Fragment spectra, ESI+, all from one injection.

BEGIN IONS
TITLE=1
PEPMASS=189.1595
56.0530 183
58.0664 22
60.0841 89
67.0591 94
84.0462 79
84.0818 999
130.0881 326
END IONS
Ion formula probably C9H21N2O2+. The call may need more than this one scan. Observed at 1.3 min.
Candidates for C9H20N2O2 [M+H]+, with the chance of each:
- Nepsilon,nepsilon,nepsilon-trimethyllysine, C[N+](C)(C)CCCCC(N)C(=O)[O-] 0.30
- not listed 0.70
Assigned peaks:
- 84.0818: C5H10N+

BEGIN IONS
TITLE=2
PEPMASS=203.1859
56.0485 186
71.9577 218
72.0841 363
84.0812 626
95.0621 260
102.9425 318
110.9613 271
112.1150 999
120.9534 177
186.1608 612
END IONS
Ion formula probably C9H23N4O+. Some main peaks are unassigned, so the spectrum may be mixed. Observed at 1.1 min.

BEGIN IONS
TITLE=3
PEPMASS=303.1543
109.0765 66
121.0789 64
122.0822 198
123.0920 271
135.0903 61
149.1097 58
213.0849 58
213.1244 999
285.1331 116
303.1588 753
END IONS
Mass differences fit C6H12O6 to 123.0920. Small ions: 123.0920 C7H11N2+, 122.0822 C4H12NO3+, 109.0765 C6H9N2+. Formula: undetermined. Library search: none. Observed at 1.3 min.

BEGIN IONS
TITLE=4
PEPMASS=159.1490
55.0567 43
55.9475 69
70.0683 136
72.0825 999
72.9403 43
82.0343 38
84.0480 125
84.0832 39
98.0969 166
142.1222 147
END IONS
Likely formula C8H18N2O ([M+H]+, ion C8H19N2O+). Some main peaks are unassigned, so the spectrum may be mixed. Observed at 1.2 min.

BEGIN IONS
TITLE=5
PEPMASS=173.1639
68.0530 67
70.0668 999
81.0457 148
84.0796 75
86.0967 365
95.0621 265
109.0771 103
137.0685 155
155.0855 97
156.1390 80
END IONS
Small ions: 86.0967 C5H12N+. Often a marker: 86.0967 (leucine or isoleucine immonium); isomers are possible. Formula: undetermined. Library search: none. Observed at 1.3 min.

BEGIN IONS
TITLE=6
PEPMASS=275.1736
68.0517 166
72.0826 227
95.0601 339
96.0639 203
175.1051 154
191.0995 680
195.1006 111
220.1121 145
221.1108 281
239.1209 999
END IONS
Small ions: 95.0601 C5H7N2+. Formula: undetermined. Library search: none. Observed at 1.2 min.

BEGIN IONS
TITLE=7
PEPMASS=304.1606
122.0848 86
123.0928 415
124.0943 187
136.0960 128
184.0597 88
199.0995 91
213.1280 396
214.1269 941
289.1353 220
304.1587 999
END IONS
Small ions: 136.0960 C5H14NO3+, 123.0928 C7H11N2+. Formula: undetermined. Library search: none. Observed at 1.3 min.

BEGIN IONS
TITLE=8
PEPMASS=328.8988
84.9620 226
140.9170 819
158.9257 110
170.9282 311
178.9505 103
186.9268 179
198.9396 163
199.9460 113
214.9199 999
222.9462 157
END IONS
Reads as inorganic or metal-containing ion. Observed at 1.2 min.

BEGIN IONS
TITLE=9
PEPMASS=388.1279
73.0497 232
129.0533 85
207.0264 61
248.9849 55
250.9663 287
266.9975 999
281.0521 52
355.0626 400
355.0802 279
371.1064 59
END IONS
Reads as siloxane background ion. Observed at 0.2 min.

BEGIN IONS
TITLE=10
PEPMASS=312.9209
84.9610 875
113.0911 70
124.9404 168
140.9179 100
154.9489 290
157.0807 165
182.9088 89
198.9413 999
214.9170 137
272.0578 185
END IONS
Reads as inorganic or metal-containing ion. Observed at 1.2 min.

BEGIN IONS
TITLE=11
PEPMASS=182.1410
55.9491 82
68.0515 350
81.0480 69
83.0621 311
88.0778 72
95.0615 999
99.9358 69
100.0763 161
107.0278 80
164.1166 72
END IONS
Small ions: 95.0615 C5H7N2+. Formula: undetermined. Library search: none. Observed at 1.2 min.

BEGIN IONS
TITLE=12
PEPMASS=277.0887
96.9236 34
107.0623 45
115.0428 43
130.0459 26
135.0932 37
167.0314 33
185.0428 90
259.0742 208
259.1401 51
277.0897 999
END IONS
Formula: undetermined. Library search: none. Observed at 1.3 min.

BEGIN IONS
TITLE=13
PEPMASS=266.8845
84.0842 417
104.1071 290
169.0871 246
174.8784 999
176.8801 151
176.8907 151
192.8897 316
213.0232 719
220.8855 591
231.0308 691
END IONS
Formula: undetermined. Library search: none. Observed at 1.2 min.

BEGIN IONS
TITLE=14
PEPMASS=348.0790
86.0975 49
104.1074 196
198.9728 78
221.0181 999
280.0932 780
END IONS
Small ions: 104.1074 C5H14NO+. Often a marker: 104.1074 (choline); isomers are possible. Candidate ion formulas, none certain: C13H15N3NaO7+ (86% of fragment height). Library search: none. Observed at 1.3 min.

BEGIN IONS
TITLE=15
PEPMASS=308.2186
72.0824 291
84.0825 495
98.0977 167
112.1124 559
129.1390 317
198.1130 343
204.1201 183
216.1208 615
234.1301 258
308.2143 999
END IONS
Small ions: 129.1390 C7H17N2+, 112.1124 C7H14N+, 98.0977 C6H12N+. Formula: undetermined. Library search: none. Observed at 1.1 min.

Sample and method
Source given for the study: vinegar
Acquired on: Agilent 5977B,  TripleTOF5600
Run details: material: commercial vinegar
Study: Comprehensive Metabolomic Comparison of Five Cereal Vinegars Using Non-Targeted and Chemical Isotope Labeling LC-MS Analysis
